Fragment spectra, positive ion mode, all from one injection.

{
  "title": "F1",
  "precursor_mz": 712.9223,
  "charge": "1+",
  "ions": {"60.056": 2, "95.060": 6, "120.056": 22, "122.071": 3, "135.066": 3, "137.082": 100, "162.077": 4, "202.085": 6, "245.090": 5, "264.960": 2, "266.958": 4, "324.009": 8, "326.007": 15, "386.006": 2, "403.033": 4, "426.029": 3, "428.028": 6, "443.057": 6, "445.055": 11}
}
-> Low-mass fragments fit 137.082 C6H9N4+, 120.056 C6H6N3+, 95.060 C5H7N2+. Retention 226 s.

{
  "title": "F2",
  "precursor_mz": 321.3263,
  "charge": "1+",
  "ions": {"84.081": [11, "C5H10N+"], "100.112": [100, "C6H14N+"], "276.268": [12, "C19H34N+ (C2H7N lost)"], "321.326": [22, "precursor"]}
}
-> C21H41N2+; most likely C21H40N2 as [M+H]+. No structure assigned. Confidence 0.78. Retention 220 s.

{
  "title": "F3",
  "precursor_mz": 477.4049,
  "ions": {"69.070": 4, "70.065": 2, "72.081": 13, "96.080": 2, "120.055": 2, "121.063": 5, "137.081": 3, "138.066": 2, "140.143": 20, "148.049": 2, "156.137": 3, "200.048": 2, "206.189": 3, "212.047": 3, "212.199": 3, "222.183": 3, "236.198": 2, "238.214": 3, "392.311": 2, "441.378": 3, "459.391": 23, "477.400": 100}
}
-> Low-mass fragments fit 140.143 C9H18N+, 137.081 C5H13O4+, 96.080 C6H10N+, 72.081 C4H10N+, 70.065 C4H8N+, 69.070 C5H9+. Retention 230 s.

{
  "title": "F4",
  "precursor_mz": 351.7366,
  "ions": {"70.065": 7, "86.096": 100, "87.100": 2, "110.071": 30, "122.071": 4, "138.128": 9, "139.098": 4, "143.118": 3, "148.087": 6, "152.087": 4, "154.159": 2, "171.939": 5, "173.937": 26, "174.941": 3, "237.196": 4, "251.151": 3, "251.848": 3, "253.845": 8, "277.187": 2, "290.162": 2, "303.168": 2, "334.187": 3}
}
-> Low-mass fragments fit 148.087 C8H10N3+, 138.128 C9H16N+, 110.071 C5H8N3+, 86.096 C5H12N+, 70.065 C4H8N+. Retention 231 s.

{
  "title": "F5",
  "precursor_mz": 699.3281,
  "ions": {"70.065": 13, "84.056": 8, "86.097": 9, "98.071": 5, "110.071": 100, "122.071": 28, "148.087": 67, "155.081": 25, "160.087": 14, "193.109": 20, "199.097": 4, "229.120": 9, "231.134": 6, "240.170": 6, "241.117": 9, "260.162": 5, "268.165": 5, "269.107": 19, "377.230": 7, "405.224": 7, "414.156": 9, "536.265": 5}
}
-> Low-mass fragments fit 160.087 C9H10N3+, 155.081 C7H11N2O2+, 148.087 C8H10N3+, 122.071 C6H8N3+, 110.071 C5H8N3+, 86.097 C5H12N+, 84.056 C3H6N3+, 70.065 C4H8N+. Retention 233 s.

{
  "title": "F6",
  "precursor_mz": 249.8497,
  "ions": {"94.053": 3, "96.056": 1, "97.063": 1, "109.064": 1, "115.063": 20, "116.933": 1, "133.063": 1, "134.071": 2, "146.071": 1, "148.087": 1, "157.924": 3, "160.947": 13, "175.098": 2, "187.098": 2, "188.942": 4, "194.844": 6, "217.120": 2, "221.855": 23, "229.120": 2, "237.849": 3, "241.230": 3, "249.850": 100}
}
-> Ion formula probably C5H2Br2NO+. Retention 231 s.

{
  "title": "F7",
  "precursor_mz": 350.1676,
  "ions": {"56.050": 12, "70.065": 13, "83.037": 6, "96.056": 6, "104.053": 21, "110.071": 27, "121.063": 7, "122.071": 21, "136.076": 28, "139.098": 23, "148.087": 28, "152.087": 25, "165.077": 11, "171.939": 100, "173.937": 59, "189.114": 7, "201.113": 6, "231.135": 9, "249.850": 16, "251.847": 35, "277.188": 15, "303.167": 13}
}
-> Low-mass fragments fit 148.087 C8H10N3+, 139.098 C6H11N4+, 136.076 C8H10NO+, 122.071 C6H8N3+, 110.071 C5H8N3+, 96.056 C4H6N3+, 70.065 C4H8N+. Retention 232 s.

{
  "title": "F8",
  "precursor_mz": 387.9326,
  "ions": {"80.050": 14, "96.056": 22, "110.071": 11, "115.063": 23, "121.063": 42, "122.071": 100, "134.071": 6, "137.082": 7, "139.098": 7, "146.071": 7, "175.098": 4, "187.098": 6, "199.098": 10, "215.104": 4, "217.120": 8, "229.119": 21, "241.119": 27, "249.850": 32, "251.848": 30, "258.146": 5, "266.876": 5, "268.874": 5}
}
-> Low-mass fragments fit 146.071 C8H8N3+, 139.098 C6H11N4+, 137.082 C6H9N4+, 134.071 C7H8N3+, 122.071 C6H8N3+, 110.071 C5H8N3+, 96.056 C4H6N3+, 80.050 C5H6N+. Retention 225 s.

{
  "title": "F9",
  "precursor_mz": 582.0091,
  "ions": {"84.045": [8, "C4H6NO+"], "84.056": [8, "C3H6N3+"], "96.055": [5, "C4H6N3+"], "110.072": [8, "C5H8N3+"], "122.071": [48, "C6H8N3+"], "148.087": [6, "C8H10N3+"], "160.087": [9, "C9H10N3+"], "165.077": [6, "C7H9N4O+"], "171.939": [27, "C5H3BrNO+ (*C(=O)c1cc(Br)c[nH]1)"], "176.082": [6, "C9H10N3O+"], "188.081": [5, "C10H10N3O+"], "193.108": [93, "C9H13N4O+"], "205.108": [100, "C10H13N4O+"], "219.087": [5, "C10H11N4O2+"], "222.135": [78, "C10H16N5O+"], "240.146": [5, "C10H18N5O2+"], "248.114": [19, "C11H14N5O2+"], "364.040": [10, "C14H15BrN5O2+"], "376.042": 6, "393.067": [41, "C15H18BrN6O2+"], "411.077": [24, "C15H20BrN6O3+"], "582.010": [8, "precursor"]}
}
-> Likely Nc1nc(C2C(CNC(=O)c3cc(Br)c[nH]3)C(CNC(=O)c3cc(Br)c[nH]3)C2C(=O)O)c[nH]1 (C20H21Br2N7O4, [M+H]+). Class: Carboxylic acids and derivatives. Confidence 0.75. Retention 230 s.
Chance of each structure for C20H21Br2N7O4 [M+H]+: Nc1nc(C2C(CNC(=O)c3cc(Br)c[nH]3)C(CNC(=O)c3cc(Br)c[nH]3)C2C(=O)O)c[nH]1 (0.75); none of these (0.25)

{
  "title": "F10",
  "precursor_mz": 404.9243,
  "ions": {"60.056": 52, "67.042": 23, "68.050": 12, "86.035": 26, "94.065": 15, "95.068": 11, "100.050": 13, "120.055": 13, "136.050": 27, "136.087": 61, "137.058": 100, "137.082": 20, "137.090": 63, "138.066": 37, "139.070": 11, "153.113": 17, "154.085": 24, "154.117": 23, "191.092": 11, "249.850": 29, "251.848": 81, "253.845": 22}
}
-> Low-mass fragments fit 153.113 C7H13N4+, 138.066 C6H8N3O+, 137.082 C6H9N4+, 136.087 C7H10N3+, 120.055 C6H6N3+, 100.050 C3H6N3O+, 94.065 C6H8N+, 68.050 C4H6N+. Retention 220 s.

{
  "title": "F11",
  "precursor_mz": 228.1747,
  "ions": {"55.055": [2, "C4H7+"], "62.060": 11, "69.070": [1, "C5H9+"], "81.070": [1, "C6H9+"], "83.086": [1, "C6H11+"], "93.070": [1, "C7H9+"], "95.085": [2, "C7H11+"], "97.101": [5, "C7H13+"], "105.070": [1, "C8H9+"], "107.085": [1, "C8H11+"], "109.101": [1, "C8H13+"], "119.085": [1, "C9H11+"], "120.081": [4, "C8H10N+"], "121.101": [1, "C9H13+"], "144.081": [1, "C10H10N+ (C6H12 lost)"], "146.096": [3, "C10H12N+ (C6H10 lost)"], "146.950": 1, "158.096": [1, "C11H12N+ (C5H10 lost)"], "172.112": [1, "C12H14N+ (C4H8 lost)"], "173.120": 1, "196.124": 1, "228.175": [100, "precursor"]}
}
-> Ion formula probably C16H22N+. Confidence 0.59. Retention 218 s.

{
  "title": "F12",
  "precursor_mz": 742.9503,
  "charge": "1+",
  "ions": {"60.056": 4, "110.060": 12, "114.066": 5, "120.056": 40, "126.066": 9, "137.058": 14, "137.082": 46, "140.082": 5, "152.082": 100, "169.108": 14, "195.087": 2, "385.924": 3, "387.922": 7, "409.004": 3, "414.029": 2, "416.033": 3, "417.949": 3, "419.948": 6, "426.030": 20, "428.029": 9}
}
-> Low-mass fragments fit 169.108 C7H13N4O+, 152.082 C7H10N3O+, 137.082 C6H9N4+, 126.066 C5H8N3O+, 120.056 C6H6N3+, 110.060 C6H8NO+. Retention 222 s.

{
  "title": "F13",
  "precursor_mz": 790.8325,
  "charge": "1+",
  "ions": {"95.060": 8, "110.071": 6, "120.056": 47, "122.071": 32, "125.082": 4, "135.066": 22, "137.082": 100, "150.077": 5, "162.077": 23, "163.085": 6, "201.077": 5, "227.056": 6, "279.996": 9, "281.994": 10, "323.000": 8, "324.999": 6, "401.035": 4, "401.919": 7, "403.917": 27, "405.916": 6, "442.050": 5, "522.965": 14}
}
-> Low-mass fragments fit 162.077 C7H8N5+, 137.082 C6H9N4+, 135.066 C6H7N4+, 122.071 C6H8N3+, 120.056 C6H6N3+, 110.071 C5H8N3+, 95.060 C5H7N2+. Retention 221 s.

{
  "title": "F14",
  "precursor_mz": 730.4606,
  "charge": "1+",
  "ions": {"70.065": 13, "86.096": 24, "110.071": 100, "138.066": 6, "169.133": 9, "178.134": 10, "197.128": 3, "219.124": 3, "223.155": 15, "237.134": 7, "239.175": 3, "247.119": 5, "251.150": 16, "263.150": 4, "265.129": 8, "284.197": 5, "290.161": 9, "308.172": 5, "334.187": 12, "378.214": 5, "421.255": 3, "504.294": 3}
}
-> Low-mass fragments fit 169.133 C9H17N2O+, 138.066 C6H8N3O+, 110.071 C5H8N3+, 86.096 C5H12N+, 70.065 C4H8N+. Formula candidates: C35H64N5O11+ (97% of fragment height). Retention 228 s.

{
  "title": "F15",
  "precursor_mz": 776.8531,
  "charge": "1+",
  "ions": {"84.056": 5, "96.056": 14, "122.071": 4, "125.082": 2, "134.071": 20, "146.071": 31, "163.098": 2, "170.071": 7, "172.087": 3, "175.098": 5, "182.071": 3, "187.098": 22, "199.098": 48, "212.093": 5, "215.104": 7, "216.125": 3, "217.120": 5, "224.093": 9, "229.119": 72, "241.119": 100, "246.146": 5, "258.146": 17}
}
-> Low-mass fragments fit 170.071 C10H8N3+, 146.071 C8H8N3+, 134.071 C7H8N3+, 96.056 C4H6N3+. Retention 225 s.

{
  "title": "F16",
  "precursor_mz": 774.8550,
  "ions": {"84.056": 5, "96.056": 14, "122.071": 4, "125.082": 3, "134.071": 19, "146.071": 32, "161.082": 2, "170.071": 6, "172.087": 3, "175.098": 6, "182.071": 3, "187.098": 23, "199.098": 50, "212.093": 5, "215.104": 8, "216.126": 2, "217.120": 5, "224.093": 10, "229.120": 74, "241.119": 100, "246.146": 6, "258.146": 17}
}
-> Low-mass fragments fit 170.071 C10H8N3+, 146.071 C8H8N3+, 134.071 C7H8N3+, 96.056 C4H6N3+. Retention 226 s.

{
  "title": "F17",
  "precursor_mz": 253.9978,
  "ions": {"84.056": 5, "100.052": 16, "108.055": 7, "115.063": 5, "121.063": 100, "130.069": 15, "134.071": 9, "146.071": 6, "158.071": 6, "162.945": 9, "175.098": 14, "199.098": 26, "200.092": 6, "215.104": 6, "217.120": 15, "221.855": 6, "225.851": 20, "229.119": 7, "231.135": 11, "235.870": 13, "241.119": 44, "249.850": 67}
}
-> Unknown. Retention 226 s.

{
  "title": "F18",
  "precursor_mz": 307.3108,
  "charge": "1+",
  "ions": {"72.081": 2, "84.081": [13, "C5H10N+"], "86.096": [100, "C5H12N+"], "276.268": [9, "C19H34N+ (CH5N lost)"], "307.310": [30, "precursor"]}
}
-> C20H39N2+; most likely C20H38N2 as [M+H]+. No structure assigned. Confidence 0.86. Retention 219 s.
Chance of each structure for C20H38N2 [M+H]+: CNCCCCNCC=C(C)CCC=C(C)CCC=C(C)C (in silico) (0.23); none of these (0.77)

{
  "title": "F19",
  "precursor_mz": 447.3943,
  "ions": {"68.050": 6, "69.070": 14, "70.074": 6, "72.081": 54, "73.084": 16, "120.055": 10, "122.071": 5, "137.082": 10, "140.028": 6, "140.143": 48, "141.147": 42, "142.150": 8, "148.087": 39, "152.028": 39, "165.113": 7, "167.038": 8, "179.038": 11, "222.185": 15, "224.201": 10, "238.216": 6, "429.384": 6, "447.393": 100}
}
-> Losses from the precursor: H2O to 429.384. Low-mass fragments fit 165.113 C8H13N4+, 148.087 C8H10N3+, 140.143 C9H18N+, 137.082 C6H9N4+, 122.071 C6H8N3+, 120.055 C6H6N3+, 72.081 C4H10N+, 69.070 C5H9+, 68.050 C4H6N+. Retention 218 s.

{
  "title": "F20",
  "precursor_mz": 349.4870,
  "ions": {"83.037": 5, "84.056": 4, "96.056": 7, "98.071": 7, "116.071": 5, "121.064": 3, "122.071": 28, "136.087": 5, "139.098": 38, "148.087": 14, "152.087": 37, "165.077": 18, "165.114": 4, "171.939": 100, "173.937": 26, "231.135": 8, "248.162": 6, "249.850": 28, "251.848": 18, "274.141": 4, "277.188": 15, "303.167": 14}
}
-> Low-mass fragments fit 148.087 C8H10N3+, 139.098 C6H11N4+, 136.087 C7H10N3+, 122.071 C6H8N3+, 98.071 C4H8N3+, 96.056 C4H6N3+. Retention 217 s.

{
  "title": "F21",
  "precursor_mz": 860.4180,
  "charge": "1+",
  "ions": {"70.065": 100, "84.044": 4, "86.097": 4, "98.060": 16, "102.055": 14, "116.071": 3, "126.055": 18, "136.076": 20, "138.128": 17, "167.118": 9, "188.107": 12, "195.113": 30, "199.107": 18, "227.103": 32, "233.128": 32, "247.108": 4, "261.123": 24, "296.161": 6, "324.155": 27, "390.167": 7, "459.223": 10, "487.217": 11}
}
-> Low-mass fragments fit 167.118 C9H15N2O+, 138.128 C9H16N+, 136.076 C8H10NO+, 126.055 C6H8NO2+, 102.055 C4H8NO2+, 98.060 C5H8NO+, 70.065 C4H8N+. Retention 231 s.

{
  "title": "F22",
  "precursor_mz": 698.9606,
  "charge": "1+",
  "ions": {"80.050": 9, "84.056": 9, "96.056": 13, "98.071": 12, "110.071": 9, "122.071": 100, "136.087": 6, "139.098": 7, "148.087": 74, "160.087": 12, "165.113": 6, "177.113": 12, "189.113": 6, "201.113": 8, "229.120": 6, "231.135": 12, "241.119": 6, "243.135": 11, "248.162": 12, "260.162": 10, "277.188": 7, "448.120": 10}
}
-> Low-mass fragments fit 165.113 C8H13N4+, 160.087 C9H10N3+, 148.087 C8H10N3+, 139.098 C6H11N4+, 136.087 C7H10N3+, 122.071 C6H8N3+, 110.071 C5H8N3+, 98.071 C4H8N3+, 96.056 C4H6N3+, 84.056 C3H6N3+, 80.050 C5H6N+. Retention 217 s.

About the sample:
Source given for the study: environmental samples
MS platform: Q Exactive
Sample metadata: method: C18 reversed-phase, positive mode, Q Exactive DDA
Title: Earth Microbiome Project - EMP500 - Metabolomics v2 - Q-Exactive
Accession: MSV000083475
